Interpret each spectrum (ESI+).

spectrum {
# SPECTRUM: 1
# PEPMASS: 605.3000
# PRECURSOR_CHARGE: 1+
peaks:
  Masse 84.0810 Int. 0.027
  Masse 91.0543 Int. 0.107 = C7H7+
  Masse 105.0700 Int. 0.089 = C8H9+
  Masse 117.0699 Int. 0.082 = C9H9+
  Masse 155.0856 Int. 0.025
  Masse 191.0855 Int. 0.040 = C15H11+
  Masse 233.1326 Int. 0.180 = C18H17+
  Masse 234.1361 Int. 0.031
  Masse 278.1901 Int. 1.000 = C20H24N+
  Masse 279.1934 Int. 0.217
}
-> Ion formula probably C33H41N4O7+. Class: Tetrapyrroles and derivatives. This scan alone may not settle the call. RT = 223 s

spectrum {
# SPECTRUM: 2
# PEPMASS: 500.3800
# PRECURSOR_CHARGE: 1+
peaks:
  Masse 59.0497 Int. 1.000 = C3H7O+
  Masse 95.0674 Int. 0.033
  Masse 117.0911 Int. 0.413 = C6H13O2+
  Masse 130.1640 Int. 0.039
  Masse 175.1329 Int. 0.156 = C9H19O3+
  Masse 300.1732 Int. 0.037
  Masse 483.3500 Int. 0.045 = C24H51O9+ (loss of NH3)
}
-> Likely PPG (8), CC(O)COC(C)COC(C)COC(C)COC(C)COC(C)COC(C)COC(C)CO (C24H50O9, [M+NH4]+). Class: Organooxygen compounds. RT = 235 s.
Ranked candidates for C24H50O9 [M+NH4]+: PPG (8), CC(O)COC(C)COC(C)COC(C)COC(C)COC(C)COC(C)COC(C)CO, p=71%; CC(O)COC(C)COC(C)COC(C)COCC(C)OCC(C)OCC(C)OCC(C)O, p=6%; other, p=23%

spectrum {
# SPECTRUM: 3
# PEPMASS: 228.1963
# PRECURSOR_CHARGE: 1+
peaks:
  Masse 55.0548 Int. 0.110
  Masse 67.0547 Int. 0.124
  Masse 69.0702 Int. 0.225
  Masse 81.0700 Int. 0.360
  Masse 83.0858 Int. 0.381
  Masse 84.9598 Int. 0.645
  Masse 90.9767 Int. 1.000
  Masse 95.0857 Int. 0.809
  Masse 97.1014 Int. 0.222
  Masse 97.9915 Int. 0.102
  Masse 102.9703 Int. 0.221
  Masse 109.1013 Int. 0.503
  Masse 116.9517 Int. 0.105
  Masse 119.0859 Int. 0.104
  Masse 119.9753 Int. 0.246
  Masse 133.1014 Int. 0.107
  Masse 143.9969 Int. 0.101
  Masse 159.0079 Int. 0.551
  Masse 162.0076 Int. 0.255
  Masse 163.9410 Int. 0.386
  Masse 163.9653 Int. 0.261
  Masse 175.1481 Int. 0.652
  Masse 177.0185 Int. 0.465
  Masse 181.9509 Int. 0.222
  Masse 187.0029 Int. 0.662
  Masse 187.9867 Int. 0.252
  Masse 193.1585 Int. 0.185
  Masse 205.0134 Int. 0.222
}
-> Ion formula C13H26NO2+; adduct and structure open. This scan alone may not settle the call. Some main peaks are unassigned, so the spectrum may be mixed. RT = 240 s

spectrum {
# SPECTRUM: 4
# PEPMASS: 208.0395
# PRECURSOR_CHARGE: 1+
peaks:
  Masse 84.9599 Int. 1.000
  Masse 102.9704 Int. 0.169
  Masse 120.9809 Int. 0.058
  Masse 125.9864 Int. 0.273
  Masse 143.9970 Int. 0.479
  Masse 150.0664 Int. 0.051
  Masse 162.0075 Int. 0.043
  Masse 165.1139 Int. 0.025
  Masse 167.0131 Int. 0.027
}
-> Likely calcium adduct ion: CaC7H10N3O2+. RT = 233 s

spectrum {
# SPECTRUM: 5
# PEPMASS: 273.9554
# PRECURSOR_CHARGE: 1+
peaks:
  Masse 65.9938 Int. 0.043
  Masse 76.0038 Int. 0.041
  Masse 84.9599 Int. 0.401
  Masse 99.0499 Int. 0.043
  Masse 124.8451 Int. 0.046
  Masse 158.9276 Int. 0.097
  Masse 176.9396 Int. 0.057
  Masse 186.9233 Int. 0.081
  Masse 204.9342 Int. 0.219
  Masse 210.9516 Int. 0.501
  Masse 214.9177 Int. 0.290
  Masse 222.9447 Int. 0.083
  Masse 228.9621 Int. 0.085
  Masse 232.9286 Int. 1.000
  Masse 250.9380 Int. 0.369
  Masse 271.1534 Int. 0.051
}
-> Reads as inorganic or metal-containing ion. RT = 229 s

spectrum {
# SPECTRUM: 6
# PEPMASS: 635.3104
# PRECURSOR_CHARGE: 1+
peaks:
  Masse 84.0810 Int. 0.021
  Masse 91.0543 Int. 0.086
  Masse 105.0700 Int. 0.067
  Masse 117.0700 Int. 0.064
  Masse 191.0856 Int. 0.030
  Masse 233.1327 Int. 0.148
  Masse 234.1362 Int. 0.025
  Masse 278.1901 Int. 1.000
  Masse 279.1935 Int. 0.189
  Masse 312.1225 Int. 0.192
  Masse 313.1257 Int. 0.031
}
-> Small ions: 117.0700 C9H9+, 105.0700 C8H9+, 91.0543 C7H7+. RT = 225 s

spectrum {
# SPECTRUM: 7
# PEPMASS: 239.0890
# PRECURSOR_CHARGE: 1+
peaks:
  Masse 53.9031 Int. 0.030
  Masse 57.0705 Int. 0.046 = C4H9+ (loss of C6H7NaO5)
  Masse 59.0498 Int. 0.260 = C3H7O+ (loss of C7H9NaO4)
  Masse 73.0290 Int. 0.066 = C3H5O2+ (loss of C7H11NaO3)
  Masse 84.9600 Int. 0.085
  Masse 89.0598 Int. 0.394 = C4H9O2+ (loss of C6H7NaO3)
  Masse 90.9766 Int. 0.073
  Masse 105.0336 Int. 0.266 = C7H5O+ (loss of C3H11NaO4)
  Masse 133.0865 Int. 0.077 = C6H13O3+ (loss of C4H3NaO2)
  Masse 163.0755 Int. 0.283 = C10H11O2+ (loss of H5NaO3)
  Masse 167.9938 Int. 0.166
  Masse 174.9910 Int. 0.045
  Masse 195.1231 Int. 0.095
  Masse 239.0892 Int. 1.000 = C10H16NaO5+ precursor
}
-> Tentatively Lactone G (AA-DEG), O=C1CCCCC(=O)OCCOCCO1 (C10H16O5, [M+Na]+). This ion alone may not settle the call. RT = 232 s

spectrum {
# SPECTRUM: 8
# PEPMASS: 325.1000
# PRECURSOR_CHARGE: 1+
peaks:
  Masse 55.0545 Int. 0.022
  Masse 56.9822 Int. 0.020
  Masse 64.9778 Int. 0.121
  Masse 81.0337 Int. 0.030
  Masse 82.0652 Int. 0.041 = C5H8N+
  Masse 94.9831 Int. 0.030
  Masse 106.0652 Int. 0.400 = C7H8N+
  Masse 107.0735 Int. 0.042
  Masse 110.0602 Int. 0.029
  Masse 122.0602 Int. 0.670 = C7H8NO+
  Masse 156.0772 Int. 0.635 = C6H10N3O2+ (loss of C7H7NO2S)
  Masse 157.0815 Int. 0.033
  Masse 170.0273 Int. 0.774 = C7H8NO2S+ (loss of C6H9N3O2)
  Masse 171.0301 Int. 0.035
  Masse 198.7650 Int. 0.031
  Masse 218.0236 Int. 0.045 = C6H8N3O4S+ (loss of C7H9N)
  Masse 232.9281 Int. 0.122
  Masse 256.9041 Int. 0.062
  Masse 259.1194 Int. 0.120 = C13H15N4O2+ (loss of H2O2S)
  Masse 325.0966 Int. 1.000 = C13H17N4O4S+ precursor
}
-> Ion formula probably C13H17N4O4S+. RT = 221 s.
Ranked candidates for C13H16N4O4S [M+H]+: CNc1ccc(S(=O)(=O)Nc2ncnc(OC)c2OC)cc1, p=12%; other, p=88%

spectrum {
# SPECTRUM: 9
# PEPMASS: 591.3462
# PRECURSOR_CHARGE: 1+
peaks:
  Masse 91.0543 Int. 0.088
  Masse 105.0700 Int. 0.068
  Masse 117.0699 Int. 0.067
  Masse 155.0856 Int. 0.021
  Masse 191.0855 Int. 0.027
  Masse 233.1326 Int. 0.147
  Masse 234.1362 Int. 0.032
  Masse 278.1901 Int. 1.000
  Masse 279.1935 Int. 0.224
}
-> Small ions: 117.0699 C9H9+, 105.0700 C8H9+, 91.0543 C7H7+. RT = 224 s

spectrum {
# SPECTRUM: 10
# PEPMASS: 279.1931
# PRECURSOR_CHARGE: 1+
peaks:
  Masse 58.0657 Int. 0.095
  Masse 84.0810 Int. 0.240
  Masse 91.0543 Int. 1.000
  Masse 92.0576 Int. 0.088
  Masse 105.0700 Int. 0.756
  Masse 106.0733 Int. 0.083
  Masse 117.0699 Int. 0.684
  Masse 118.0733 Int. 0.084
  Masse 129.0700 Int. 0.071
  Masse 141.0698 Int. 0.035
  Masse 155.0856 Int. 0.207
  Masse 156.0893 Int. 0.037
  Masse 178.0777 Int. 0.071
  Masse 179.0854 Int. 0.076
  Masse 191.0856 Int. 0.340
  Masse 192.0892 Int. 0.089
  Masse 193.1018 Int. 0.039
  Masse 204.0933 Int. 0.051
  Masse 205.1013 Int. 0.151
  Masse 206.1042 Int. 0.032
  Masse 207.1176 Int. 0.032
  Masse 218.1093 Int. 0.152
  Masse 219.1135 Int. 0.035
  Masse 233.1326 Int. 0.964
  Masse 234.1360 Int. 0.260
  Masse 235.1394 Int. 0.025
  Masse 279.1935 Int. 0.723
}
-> Small ions: 84.0810 C5H10N+, 58.0657 C3H8N+. Possible markers: 84.0810 (lysine or pipecolate immonium). RT = 222 s

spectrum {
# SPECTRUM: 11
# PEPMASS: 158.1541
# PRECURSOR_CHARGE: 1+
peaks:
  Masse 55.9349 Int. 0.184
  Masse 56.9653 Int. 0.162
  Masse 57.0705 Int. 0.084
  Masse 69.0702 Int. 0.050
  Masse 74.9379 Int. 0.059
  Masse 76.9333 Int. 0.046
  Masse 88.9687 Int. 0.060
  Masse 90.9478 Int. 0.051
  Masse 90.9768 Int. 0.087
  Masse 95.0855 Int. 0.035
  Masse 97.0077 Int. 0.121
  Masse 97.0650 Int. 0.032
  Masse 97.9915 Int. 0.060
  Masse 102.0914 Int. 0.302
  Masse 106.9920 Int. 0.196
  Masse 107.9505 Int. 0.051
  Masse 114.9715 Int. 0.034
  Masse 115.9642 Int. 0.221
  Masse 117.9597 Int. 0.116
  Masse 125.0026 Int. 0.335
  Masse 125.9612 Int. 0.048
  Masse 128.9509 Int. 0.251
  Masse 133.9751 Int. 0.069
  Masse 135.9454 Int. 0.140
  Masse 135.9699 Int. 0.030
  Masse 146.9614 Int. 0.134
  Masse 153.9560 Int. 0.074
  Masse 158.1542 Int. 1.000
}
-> Likely formula C9H19NO ([M+H]+, ion C9H20NO+). Some main peaks are unassigned, so the spectrum may be mixed. RT = 238 s

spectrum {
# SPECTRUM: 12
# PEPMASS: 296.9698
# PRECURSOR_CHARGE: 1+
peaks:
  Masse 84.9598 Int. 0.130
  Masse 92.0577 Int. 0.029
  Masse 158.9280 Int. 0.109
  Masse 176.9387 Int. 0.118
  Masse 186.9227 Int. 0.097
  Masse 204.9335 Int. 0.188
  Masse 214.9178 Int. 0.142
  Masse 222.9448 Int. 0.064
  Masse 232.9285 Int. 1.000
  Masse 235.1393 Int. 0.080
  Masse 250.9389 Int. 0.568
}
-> Reads as inorganic or metal-containing ion. RT = 230 s

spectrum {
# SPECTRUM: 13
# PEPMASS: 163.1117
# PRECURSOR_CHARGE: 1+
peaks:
  Masse 84.9600 Int. 0.038
  Masse 100.0245 Int. 0.048
  Masse 105.0337 Int. 0.036
  Masse 107.0493 Int. 1.000 = C7H7O+ (loss of C4H8)
  Masse 108.0526 Int. 0.074
  Masse 116.9662 Int. 0.021
  Masse 135.0806 Int. 0.639 = C9H11O+ (loss of C2H4)
  Masse 136.0840 Int. 0.071
  Masse 139.9823 Int. 0.072
  Masse 163.1118 Int. 0.409 = C11H15O+ precursor
}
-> Likely formula C11H14O ([M+H]+, ion C11H15O+). RT = 228 s

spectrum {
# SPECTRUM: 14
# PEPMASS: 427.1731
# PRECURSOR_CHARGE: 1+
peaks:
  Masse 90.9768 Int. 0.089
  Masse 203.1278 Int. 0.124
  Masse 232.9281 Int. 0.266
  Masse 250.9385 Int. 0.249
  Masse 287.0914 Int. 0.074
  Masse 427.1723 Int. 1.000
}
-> Ion formula C22H28NaO7+; adduct and structure open. This ion alone may not settle the call. RT = 232 s

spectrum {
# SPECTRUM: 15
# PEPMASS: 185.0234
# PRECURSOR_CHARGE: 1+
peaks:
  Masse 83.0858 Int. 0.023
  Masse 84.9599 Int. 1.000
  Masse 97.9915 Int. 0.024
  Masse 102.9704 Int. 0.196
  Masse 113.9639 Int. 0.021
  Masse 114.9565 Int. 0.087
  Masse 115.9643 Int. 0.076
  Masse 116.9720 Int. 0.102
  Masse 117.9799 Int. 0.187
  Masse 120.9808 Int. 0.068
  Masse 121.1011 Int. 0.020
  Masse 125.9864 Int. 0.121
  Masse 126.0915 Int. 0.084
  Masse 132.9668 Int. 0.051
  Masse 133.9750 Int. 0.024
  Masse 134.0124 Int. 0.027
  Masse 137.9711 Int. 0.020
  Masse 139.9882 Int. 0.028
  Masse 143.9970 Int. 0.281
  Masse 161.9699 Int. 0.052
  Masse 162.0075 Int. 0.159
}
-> Reads as inorganic or metal-containing ion. RT = 240 s

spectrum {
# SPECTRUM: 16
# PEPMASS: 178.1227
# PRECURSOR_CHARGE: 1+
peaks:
  Masse 55.9350 Int. 0.009
  Masse 58.0657 Int. 0.174 = C3H8N+ (loss of C8H8O)
  Masse 59.0497 Int. 0.120 = C3H7O+ (loss of C8H9N)
  Masse 59.0735 Int. 0.011
  Masse 73.0287 Int. 0.076
  Masse 84.9599 Int. 0.011
  Masse 88.0217 Int. 0.012
  Masse 91.0544 Int. 0.103 = C7H7+ (loss of C4H9NO)
  Masse 103.0753 Int. 0.024
  Masse 105.0335 Int. 0.061 = C7H5O+ (loss of C4H11N)
  Masse 107.0855 Int. 0.009
  Masse 118.0859 Int. 0.010
  Masse 119.0494 Int. 0.410 = C8H7O+ (loss of C3H9N)
  Masse 120.0526 Int. 0.029
  Masse 121.1005 Int. 0.010
  Masse 125.9613 Int. 0.009
  Masse 128.9508 Int. 0.042
  Masse 133.0645 Int. 0.012
  Masse 135.9456 Int. 0.013
  Masse 146.9614 Int. 0.016
  Masse 149.0236 Int. 0.129
  Masse 150.0268 Int. 0.026
  Masse 153.9562 Int. 0.010
  Masse 155.9749 Int. 0.042
  Masse 161.0961 Int. 0.009
  Masse 178.1228 Int. 1.000 = C11H16NO+ precursor
}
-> Tentatively trimethyl(phenacyl)azanium, C[N+](C)(C)CC(=O)c1ccccc1 (C11H16NO, [M]+). RT = 232 s.
Ranked candidates for C11H16NO [M]+: trimethyl(phenacyl)azanium, C[N+](C)(C)CC(=O)c1ccccc1, p=62%; other, p=38%

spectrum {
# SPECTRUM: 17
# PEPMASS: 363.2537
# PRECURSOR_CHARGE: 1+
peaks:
  Masse 57.0704 Int. 1.000 = C4H9+
  Masse 68.9984 Int. 0.038
  Masse 80.9481 Int. 0.048
  Masse 83.8677 Int. 0.040
  Masse 88.0730 Int. 0.038
  Masse 90.9767 Int. 0.179
  Masse 99.1174 Int. 0.045 = C7H15+
  Masse 132.8260 Int. 0.039
  Masse 147.8444 Int. 0.043
  Masse 149.0237 Int. 0.914 = C8H5O3+
  Masse 150.0258 Int. 0.067
  Masse 158.9642 Int. 0.046
  Masse 169.1689 Int. 0.046
  Masse 226.9166 Int. 0.045
}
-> Likely formula C22H34O4 ([M+H]+, ion C22H35O4+). Class: Benzene and substituted derivatives. This scan alone may not settle the call. RT = 231 s.
Ranked candidates for C22H34O4 [M+H]+: Diisoheptyl phthalate, CC(C)CCCCOC(=O)c1ccccc1C(=O)OCCCCC(C)C, p=37%; Diheptyl phthalate, CCCCCCCOC(=O)c1ccccc1C(=O)OCCCCCCC, p=21%; other, p=42%

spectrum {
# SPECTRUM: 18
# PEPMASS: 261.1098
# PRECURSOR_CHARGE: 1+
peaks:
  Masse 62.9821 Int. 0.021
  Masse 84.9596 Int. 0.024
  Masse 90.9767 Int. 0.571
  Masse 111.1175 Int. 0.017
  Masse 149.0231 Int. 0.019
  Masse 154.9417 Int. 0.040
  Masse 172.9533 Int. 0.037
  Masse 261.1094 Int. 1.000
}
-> Reads as inorganic or metal-containing ion. RT = 221 s

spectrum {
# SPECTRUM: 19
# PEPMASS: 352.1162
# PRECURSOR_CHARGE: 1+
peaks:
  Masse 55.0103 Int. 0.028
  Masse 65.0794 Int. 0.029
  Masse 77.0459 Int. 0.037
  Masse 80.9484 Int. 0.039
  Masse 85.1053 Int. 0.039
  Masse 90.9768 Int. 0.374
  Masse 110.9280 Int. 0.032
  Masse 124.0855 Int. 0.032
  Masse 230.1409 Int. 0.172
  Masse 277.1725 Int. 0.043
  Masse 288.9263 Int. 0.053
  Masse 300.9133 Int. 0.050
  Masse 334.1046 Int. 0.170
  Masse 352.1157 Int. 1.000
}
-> Ion formula C18H19NNaO5+; adduct and structure open. This ion alone may not settle the call. RT = 236 s

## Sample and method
Instrument: Q Exactive
Preparation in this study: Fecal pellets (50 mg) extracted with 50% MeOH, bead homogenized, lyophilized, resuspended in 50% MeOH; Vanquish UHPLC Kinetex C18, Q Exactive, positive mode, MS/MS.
Run type: standard
Material: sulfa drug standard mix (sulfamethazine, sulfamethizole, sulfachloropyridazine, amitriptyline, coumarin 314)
Study: ONR RatStudy
